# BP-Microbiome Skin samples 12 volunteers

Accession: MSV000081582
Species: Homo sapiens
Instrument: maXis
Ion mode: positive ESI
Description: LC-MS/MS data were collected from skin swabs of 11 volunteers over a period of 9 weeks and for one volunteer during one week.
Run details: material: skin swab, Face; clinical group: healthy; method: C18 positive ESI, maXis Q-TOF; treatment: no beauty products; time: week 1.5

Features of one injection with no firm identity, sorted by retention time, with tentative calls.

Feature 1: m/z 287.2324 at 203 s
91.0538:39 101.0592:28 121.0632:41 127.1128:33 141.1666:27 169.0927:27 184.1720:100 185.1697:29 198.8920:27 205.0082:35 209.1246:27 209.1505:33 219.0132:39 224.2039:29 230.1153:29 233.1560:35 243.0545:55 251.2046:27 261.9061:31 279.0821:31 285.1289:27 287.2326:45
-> Composition C15H31N2O3+; not identified further. This scan alone may not settle the call. Much of the strong signal is not assigned to this ion.

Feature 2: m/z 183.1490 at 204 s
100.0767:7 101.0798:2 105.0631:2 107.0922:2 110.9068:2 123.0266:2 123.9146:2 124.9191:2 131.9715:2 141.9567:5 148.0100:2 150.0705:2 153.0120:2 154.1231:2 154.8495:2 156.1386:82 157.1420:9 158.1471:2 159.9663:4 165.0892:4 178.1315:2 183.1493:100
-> C10H19N2O+; most likely C10H18N2O as [M+H]+. No structure assigned. This scan alone may not settle the call.
Annotated peaks: m/z 183.1493 precursor | m/z 156.1386 C9H18NO+ (HCN lost) | m/z 100.0767 C5H10NO+ (C5H9N lost)

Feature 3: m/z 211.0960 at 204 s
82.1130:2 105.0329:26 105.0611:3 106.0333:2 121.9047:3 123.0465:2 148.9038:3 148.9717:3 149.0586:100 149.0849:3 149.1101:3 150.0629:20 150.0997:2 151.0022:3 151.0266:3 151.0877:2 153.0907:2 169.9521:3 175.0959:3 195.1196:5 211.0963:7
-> Tentatively 2-(2-Hydroxyethoxy)ethyl benzoate, O=C(OCCOCCO)c1ccccc1 (C11H14O4, [M+H]+). Class: Benzene and substituted derivatives. This scan alone may not settle the call.
Annotated peaks: m/z 211.0963 precursor | m/z 149.0586 C9H9O2+ (C2H6O2 lost) | m/z 105.0329 C7H5O+ (C4H10O3 lost)
Structure candidates for C11H14O4 [M+H]+, most likely first: 0.58 2-(2-Hydroxyethoxy)ethyl benzoate, O=C(OCCOCCO)c1ccccc1 | 0.42 other

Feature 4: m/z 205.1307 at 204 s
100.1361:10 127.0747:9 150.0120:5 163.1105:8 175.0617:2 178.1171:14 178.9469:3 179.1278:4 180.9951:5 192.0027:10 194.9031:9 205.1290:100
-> Tentative composition C10H18N2NaO+. This scan alone may not settle the call.

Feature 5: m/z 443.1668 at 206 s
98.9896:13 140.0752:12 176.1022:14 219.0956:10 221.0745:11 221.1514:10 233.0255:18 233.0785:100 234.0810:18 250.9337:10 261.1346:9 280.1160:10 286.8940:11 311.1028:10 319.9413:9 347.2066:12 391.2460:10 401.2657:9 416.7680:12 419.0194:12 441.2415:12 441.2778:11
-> Tentative composition C22H28NaO8+. Another ion of the same compound would help confirm this.

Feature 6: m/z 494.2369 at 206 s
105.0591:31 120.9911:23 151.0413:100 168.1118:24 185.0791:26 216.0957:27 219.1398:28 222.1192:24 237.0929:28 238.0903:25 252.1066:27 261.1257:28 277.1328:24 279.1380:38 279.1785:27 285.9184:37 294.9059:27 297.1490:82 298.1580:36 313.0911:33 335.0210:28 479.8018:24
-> Tentative composition C25H36NO9+. This scan alone may not settle the call.
Annotated peaks: m/z 313.0911 C14H17O8+ (C11H19NO lost) | m/z 298.1580 C22H20N+ (C3H16O9 lost) | m/z 297.1490 C19H21O3+ (C6H15NO6 lost) | m/z 279.1785 C13H27O6+ | m/z 261.1257 C19H17O+ | m/z 252.1066 C9H18NO7+ | m/z 238.0903 C8H16NO7+ | m/z 237.0929 C16H13O2+ | m/z 219.1398 C14H19O2+ | m/z 185.0791 C9H13O4+

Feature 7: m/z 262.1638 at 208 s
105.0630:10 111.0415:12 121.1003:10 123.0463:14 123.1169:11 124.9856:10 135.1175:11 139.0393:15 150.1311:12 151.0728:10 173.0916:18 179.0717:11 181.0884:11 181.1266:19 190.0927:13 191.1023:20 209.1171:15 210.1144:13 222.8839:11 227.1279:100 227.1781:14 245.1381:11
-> Tentative composition C12H24NO5+.

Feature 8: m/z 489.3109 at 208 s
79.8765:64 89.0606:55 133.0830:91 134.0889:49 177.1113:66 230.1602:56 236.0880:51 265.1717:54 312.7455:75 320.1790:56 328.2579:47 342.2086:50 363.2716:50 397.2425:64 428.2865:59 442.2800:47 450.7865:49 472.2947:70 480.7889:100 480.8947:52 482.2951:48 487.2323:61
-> Tentative composition C25H45O9+. The call may need more than this one scan. Much of the strong signal is not assigned to this ion.

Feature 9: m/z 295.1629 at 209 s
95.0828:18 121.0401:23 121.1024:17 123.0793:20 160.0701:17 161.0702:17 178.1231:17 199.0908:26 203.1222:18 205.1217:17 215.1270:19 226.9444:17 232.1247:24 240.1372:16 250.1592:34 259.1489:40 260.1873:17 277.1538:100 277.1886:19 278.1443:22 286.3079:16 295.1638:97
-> Losses from the precursor: H2O to 277.1538. By mass alone: 121.1024 C9H13+.

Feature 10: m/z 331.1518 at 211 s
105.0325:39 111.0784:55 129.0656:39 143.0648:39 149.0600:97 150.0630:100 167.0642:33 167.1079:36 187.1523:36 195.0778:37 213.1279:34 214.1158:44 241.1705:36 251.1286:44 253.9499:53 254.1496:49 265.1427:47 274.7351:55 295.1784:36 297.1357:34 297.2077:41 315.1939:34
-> Tentative composition C19H23O5+. This scan alone may not settle the call. Much of the strong signal is not assigned to this ion.

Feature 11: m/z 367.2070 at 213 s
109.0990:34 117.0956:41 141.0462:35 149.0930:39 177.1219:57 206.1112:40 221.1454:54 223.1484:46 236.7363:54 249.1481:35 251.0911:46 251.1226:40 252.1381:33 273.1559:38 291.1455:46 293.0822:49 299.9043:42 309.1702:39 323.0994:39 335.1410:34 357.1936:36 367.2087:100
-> Tentative composition C16H27N6O4+. This scan alone may not settle the call.

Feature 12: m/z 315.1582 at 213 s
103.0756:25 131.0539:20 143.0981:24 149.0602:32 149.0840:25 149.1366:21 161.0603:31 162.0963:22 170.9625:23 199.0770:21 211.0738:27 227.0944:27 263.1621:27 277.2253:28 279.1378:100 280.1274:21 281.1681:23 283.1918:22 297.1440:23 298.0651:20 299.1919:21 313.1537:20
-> C19H23O4+; most likely C19H22O4 as [M+H]+. No structure assigned. Much of the strong signal is not assigned to this ion.

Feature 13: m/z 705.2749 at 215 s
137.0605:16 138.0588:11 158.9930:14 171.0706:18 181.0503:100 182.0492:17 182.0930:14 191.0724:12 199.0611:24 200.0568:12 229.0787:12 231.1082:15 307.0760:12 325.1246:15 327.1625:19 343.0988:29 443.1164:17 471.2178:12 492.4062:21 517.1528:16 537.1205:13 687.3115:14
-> C35H45O15+; most likely C35H44O15 as [M+H]+. No structure assigned. Class: Lignan glycosides. This scan alone may not settle the call.
Annotated peaks: m/z 537.1205 C24H25O14+ (C11H20O lost) | m/z 517.1528 C22H29O14+ (C13H16O lost) | m/z 471.2178 C23H35O10+ | m/z 443.1164 C19H23O12+ | m/z 343.0988 C22H15O4+ | m/z 327.1625 C13H27O9+ | m/z 325.1246 C23H17O2+ | m/z 199.0611 C9H11O5+ | m/z 181.0503 C9H9O4+ | m/z 158.9930 C5H3O6+ | m/z 137.0605 C8H9O2+
Structure candidates for C35H44O15 [M+H]+, most likely first: 0.14 COc1cc(CC(CO)C(CO)Cc2ccc(OC3OC(COC(=O)c4cc(OC)c(O)c(OC)c4)C(O)C(O)C3O)c(OC)c2)ccc1O (in silico) | 0.86 other

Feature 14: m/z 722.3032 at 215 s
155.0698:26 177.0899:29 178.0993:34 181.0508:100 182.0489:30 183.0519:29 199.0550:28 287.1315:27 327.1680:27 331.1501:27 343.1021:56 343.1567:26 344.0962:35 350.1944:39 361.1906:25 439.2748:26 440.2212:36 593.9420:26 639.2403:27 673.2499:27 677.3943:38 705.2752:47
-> Losses from the precursor: NH3 to 705.2752. Candidate ion formulas, none certain: C35H48NO15+, score 0.26.

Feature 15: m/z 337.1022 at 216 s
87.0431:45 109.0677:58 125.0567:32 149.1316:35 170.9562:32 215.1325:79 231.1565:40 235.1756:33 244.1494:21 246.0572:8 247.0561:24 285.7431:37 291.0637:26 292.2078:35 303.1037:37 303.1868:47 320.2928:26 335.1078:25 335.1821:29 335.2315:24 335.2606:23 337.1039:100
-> Tentative composition C18H18NaO5+. Another ion of the same compound would help confirm this. Much of the strong signal is not assigned to this ion.

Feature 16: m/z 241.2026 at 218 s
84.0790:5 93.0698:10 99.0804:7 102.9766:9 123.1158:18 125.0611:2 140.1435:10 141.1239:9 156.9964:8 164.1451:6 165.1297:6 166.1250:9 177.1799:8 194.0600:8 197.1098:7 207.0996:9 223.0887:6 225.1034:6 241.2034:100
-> By mass alone: 140.1435 C9H18N+.

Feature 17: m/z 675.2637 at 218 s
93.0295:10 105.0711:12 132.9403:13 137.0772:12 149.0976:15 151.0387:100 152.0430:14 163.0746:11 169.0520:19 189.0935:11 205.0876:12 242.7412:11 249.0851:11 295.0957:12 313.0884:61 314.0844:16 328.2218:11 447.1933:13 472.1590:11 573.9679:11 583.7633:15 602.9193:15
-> Tentative composition C34H43O14+.
Annotated peaks: m/z 447.1933 C31H27O3+ | m/z 313.0884 C21H13O3+ | m/z 295.0957 C18H15O4+ | m/z 205.0876 C12H13O3+ | m/z 163.0746 C10H11O2+ | m/z 151.0387 C8H7O3+ | m/z 105.0711 C8H9+
Structure candidates for C34H42O14 [M+H]+, most likely first: 0.13 COc1cc(CC(CO)C(CO)Cc2ccc(OC3OC(COC(=O)c4ccc(O)c(OC)c4)C(O)C(O)C3O)c(OC)c2)ccc1O | 0.87 other

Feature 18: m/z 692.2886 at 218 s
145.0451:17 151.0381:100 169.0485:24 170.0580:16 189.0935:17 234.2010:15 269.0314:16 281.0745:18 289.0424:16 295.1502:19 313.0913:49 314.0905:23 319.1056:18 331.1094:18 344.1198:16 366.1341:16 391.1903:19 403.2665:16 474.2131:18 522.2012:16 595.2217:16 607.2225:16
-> C34H46NO14+; most likely C34H42O14 as [M+NH4]+. No structure assigned. This scan alone may not settle the call.
Annotated peaks: m/z 595.2217 C32H35O11+ (C2H11NO3 lost) | m/z 522.2012 C25H32NO11+ (C9H14O3 lost) | m/z 474.2131 C25H32NO8+ | m/z 403.2665 C21H39O7+ | m/z 391.1903 C25H27O4+ | m/z 366.1341 C21H20NO5+ | m/z 344.1198 C11H22NO11+ | m/z 331.1094 C25H15O+ | m/z 313.0913 C14H17O8+ | m/z 295.1502 C23H19+ | m/z 169.0485 C8H9O4+ | m/z 151.0381 C8H7O3+
Structure candidates for C34H42O14 [M+NH4]+, most likely first: 0.13 COc1cc(CC(CO)C(CO)Cc2ccc(OC3OC(COC(=O)c4ccc(O)c(OC)c4)C(O)C(O)C3O)c(OC)c2)ccc1O | 0.87 other

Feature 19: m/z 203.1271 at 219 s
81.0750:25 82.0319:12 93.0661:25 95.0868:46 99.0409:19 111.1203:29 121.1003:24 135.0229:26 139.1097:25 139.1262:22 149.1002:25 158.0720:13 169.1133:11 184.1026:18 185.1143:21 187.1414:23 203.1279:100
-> C10H19O4+; most likely C10H18O4 as [M+H]+. No structure assigned. Much of the strong signal is not assigned to this ion.

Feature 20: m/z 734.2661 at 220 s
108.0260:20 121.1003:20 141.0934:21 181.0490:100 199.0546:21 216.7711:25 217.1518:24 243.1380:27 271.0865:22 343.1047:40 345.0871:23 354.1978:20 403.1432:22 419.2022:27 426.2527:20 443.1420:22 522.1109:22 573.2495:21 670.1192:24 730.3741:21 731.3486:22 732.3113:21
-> Tentative composition C35H44NO16+.
Annotated peaks: m/z 522.1109 C19H24NO16+ | m/z 419.2022 C23H31O7+ | m/z 403.1432 C14H27O13+ | m/z 243.1380 C16H19O2+ | m/z 181.0490 C9H9O4+ | m/z 121.1003 C9H13+

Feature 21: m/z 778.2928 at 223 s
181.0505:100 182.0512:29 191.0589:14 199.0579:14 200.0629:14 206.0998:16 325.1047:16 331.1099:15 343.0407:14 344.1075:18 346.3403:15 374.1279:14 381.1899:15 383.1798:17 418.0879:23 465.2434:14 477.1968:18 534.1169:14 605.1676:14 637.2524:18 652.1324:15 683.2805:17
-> Tentative composition C37H48NO17+. This scan alone may not settle the call.
Annotated peaks: m/z 637.2524 C31H41O14+ (C6H7NO3 lost) | m/z 605.1676 C25H33O17+ (C12H15N lost) | m/z 477.1968 C21H33O12+ | m/z 383.1798 C30H23+ | m/z 381.1899 C20H29O7+ | m/z 374.1279 C12H24NO12+ | m/z 344.1075 C25H14NO+ | m/z 331.1099 C25H15O+ | m/z 325.1047 C19H17O5+ | m/z 181.0505 C9H9O4+

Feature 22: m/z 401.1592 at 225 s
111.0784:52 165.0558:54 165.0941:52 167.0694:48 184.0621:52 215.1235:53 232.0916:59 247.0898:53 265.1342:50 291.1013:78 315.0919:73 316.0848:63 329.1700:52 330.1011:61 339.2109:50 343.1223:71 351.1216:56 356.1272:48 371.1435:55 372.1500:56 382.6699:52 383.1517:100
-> Tentative composition C22H25O7+. This scan alone may not settle the call. Much of the strong signal is not assigned to this ion.
